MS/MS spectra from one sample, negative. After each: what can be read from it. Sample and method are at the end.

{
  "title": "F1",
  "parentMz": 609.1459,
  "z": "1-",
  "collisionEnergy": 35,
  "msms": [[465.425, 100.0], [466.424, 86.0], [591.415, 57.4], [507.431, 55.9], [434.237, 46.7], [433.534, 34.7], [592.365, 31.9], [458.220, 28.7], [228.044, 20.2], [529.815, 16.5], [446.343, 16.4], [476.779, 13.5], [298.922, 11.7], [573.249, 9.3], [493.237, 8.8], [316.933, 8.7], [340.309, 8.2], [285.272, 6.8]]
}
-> Ion formula probably C27H29O16-. Much of the strong signal is not assigned to this ion. Observed at 46.2 min.

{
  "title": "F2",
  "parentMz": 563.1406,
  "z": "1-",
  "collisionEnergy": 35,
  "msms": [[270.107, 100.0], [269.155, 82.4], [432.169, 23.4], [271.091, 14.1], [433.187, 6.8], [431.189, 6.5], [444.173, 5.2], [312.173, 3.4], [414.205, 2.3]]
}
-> Ion formula probably C26H27O14-. Another ion of the same compound would help confirm this. Observed at 46.3 min.

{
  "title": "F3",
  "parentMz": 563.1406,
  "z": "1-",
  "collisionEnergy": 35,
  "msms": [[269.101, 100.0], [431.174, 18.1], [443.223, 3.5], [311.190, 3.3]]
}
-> Ion formula probably C26H27O14-. Another ion of the same compound would help confirm this. Observed at 46.3 min.

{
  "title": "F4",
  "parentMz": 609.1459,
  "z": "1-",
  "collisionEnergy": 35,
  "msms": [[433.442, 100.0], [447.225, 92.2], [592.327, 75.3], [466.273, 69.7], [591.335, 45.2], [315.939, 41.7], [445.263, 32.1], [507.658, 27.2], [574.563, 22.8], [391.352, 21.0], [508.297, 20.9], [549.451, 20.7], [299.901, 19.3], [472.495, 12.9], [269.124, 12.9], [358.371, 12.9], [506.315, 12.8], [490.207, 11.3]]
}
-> Ion formula probably C27H29O16-. Much of the strong signal is not assigned to this ion. Observed at 46.3 min.

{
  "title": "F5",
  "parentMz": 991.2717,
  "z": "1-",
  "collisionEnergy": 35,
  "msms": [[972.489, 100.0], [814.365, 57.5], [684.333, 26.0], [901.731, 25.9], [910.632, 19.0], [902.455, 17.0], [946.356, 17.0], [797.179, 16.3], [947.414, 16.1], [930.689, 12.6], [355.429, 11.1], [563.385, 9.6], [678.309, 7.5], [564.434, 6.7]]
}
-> C45H51O25-; most likely C43H48O23 as [M+CH3COO]-. No structure assigned. Much of the strong signal is not assigned to this ion. Observed at 46.3 min.

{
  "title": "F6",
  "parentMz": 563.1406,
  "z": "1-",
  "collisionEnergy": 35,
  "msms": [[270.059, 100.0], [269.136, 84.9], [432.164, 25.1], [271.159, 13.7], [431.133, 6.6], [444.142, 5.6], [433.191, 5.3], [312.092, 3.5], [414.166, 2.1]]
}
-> Ion formula probably C26H27O14-. Another ion of the same compound would help confirm this. Observed at 46.3 min.

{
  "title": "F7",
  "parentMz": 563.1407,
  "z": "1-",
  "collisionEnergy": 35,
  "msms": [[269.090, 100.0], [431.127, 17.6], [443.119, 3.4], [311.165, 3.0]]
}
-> Ion formula probably C26H27O14-. Another ion of the same compound would help confirm this. Observed at 46.3 min.

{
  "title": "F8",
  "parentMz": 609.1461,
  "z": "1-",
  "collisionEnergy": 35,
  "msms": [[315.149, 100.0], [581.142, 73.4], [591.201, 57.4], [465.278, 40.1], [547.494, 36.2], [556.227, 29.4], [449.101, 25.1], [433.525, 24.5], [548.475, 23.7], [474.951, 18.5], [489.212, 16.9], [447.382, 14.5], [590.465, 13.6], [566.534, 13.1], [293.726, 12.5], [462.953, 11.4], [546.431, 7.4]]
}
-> Ion formula probably C27H29O16-. Much of the strong signal is not assigned to this ion. Observed at 46.3 min.

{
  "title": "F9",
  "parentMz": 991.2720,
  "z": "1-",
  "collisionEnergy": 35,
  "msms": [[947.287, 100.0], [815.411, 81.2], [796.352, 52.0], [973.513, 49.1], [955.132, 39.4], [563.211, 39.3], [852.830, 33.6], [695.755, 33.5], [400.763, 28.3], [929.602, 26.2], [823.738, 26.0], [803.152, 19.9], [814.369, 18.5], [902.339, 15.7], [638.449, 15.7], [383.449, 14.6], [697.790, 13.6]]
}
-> Ion formula probably C45H51O25-. Much of the strong signal is not assigned to this ion. Observed at 46.3 min.

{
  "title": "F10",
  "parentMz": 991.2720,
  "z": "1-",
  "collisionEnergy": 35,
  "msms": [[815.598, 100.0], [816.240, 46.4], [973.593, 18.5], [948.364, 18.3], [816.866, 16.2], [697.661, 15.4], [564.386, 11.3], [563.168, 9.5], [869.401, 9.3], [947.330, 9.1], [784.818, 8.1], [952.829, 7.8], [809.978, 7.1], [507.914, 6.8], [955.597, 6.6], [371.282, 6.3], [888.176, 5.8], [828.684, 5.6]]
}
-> Ion formula probably C45H51O25-. Much of the strong signal is not assigned to this ion. Observed at 46.4 min.

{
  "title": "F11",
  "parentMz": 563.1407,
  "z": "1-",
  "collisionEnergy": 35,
  "msms": [[269.053, 100.0, "C8H13O10-"], [431.180, 17.1], [311.140, 3.3], [443.108, 3.2]]
}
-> Ion formula probably C26H27O14-. This scan alone may not settle the call. Observed at 46.4 min.
Candidates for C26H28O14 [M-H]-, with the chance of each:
  Apiin, O=c1cc(-c2ccc(O)cc2)oc2cc(OC3OC(CO)C(O)C(O)C3OC3OCC(O)(CO)C3O)cc(O)c12 0.19
  something else 0.81

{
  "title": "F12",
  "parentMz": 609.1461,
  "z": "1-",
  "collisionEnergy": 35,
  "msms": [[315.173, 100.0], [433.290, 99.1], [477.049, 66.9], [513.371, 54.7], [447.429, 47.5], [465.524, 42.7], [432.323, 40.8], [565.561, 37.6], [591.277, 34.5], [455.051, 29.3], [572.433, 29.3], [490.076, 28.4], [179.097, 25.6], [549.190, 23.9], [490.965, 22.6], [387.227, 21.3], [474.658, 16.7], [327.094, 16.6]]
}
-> Ion formula C27H29O16-; adduct and structure open. Much of the strong signal is not assigned to this ion. Observed at 46.4 min.

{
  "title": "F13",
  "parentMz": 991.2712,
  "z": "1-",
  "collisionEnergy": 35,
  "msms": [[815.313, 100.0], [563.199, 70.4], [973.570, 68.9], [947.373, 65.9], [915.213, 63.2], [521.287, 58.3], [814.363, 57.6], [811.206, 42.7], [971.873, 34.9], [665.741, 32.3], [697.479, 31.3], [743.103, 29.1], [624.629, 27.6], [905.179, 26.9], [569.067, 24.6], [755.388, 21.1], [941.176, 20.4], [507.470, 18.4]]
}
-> Ion formula probably C45H51O25-. This scan alone may not settle the call. Much of the strong signal is not assigned to this ion. Observed at 46.4 min.

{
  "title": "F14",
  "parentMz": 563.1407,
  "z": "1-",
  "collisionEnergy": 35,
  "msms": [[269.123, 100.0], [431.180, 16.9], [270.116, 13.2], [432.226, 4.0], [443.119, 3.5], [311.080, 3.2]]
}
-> Ion formula probably C26H27O14-. Another ion of the same compound would help confirm this. Observed at 46.4 min.

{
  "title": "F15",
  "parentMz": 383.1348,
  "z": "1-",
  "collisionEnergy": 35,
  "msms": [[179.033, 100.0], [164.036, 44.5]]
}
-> Ion formula probably C18H23O9-. This scan alone may not settle the call. Observed at 46.4 min.

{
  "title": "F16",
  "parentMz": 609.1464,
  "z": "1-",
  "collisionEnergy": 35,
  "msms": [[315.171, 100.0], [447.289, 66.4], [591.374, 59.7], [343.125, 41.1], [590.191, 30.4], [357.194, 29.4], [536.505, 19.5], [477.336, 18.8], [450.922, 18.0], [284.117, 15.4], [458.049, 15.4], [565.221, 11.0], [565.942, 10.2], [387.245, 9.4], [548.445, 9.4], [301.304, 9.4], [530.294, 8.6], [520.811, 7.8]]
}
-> Ion formula C27H29O16-; adduct and structure open. Much of the strong signal is not assigned to this ion. Observed at 46.4 min.

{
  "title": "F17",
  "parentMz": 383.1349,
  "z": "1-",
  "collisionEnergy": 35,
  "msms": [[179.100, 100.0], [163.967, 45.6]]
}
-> Ion formula probably C18H23O9-. This scan alone may not settle the call. Much of the strong signal is not assigned to this ion. Observed at 46.4 min.

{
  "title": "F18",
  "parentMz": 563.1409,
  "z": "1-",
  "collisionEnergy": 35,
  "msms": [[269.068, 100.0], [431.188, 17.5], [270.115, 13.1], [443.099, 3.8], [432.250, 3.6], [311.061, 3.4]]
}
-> Ion formula probably C26H27O14-. This scan alone may not settle the call. Observed at 46.5 min.

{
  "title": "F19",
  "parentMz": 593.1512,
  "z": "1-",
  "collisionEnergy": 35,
  "msms": [[299.094, 100.0, "C17H15O5-"], [284.044, 24.3], [461.219, 13.1], [285.156, 8.6], [473.202, 3.2], [341.045, 3.0], [447.231, 2.0]]
}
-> Ion formula probably C27H29O15-. This scan alone may not settle the call. Observed at 46.5 min.

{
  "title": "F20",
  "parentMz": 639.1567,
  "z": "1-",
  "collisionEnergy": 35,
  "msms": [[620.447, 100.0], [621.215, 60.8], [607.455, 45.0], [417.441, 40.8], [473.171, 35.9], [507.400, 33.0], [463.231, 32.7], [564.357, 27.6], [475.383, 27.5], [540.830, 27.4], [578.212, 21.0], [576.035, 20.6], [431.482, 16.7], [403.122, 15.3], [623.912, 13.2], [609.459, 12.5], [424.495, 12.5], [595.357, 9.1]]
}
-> Ion formula probably C28H31O17-. This scan alone may not settle the call. Much of the strong signal is not assigned to this ion. Observed at 46.5 min.

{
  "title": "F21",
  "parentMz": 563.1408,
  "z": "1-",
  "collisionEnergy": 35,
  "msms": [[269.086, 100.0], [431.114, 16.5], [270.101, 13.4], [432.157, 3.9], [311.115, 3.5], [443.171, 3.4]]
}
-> Ion formula probably C26H27O14-. This scan alone may not settle the call. Observed at 46.5 min.

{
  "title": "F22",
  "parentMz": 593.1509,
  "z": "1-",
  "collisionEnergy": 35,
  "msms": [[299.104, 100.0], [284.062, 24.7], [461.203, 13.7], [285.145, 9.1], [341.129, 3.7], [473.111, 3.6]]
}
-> Ion formula probably C27H29O15-. This scan alone may not settle the call. Much of the strong signal is not assigned to this ion. Observed at 46.6 min.

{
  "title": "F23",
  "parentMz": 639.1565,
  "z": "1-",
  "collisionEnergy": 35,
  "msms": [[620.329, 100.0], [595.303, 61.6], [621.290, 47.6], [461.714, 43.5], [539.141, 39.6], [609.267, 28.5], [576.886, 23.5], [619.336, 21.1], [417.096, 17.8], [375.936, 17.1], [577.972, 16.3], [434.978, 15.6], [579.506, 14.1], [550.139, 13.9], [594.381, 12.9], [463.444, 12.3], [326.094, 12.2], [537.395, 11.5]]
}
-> Ion formula C28H31O17-; adduct and structure open. Much of the strong signal is not assigned to this ion. Observed at 46.6 min.

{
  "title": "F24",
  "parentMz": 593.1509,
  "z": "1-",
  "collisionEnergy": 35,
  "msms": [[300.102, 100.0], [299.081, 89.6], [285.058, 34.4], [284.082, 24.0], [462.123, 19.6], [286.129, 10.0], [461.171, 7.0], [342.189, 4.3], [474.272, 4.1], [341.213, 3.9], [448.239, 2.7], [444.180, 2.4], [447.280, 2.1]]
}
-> Ion formula probably C27H29O15-. This scan alone may not settle the call. Observed at 46.6 min.

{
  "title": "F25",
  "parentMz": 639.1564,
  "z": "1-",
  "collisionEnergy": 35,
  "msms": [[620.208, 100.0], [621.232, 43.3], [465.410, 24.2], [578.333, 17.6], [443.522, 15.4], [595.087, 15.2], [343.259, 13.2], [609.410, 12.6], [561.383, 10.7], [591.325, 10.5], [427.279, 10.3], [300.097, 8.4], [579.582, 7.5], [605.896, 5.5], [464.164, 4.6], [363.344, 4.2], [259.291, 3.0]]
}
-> Ion formula probably C28H31O17-. This scan alone may not settle the call. Much of the strong signal is not assigned to this ion. Observed at 46.6 min.

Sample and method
Listed for the study as a whole: Petroselinum crispum, blank sample
Acquired on: LTQ-FT (Thermo Fisher Scientific)
Sample metadata: cultivar: Paramount; tissue: shoot; organism: Petroselinum crispum; treatment: greenhouse grown, 15N labeled
Data set: LC-MS analysis of parsley
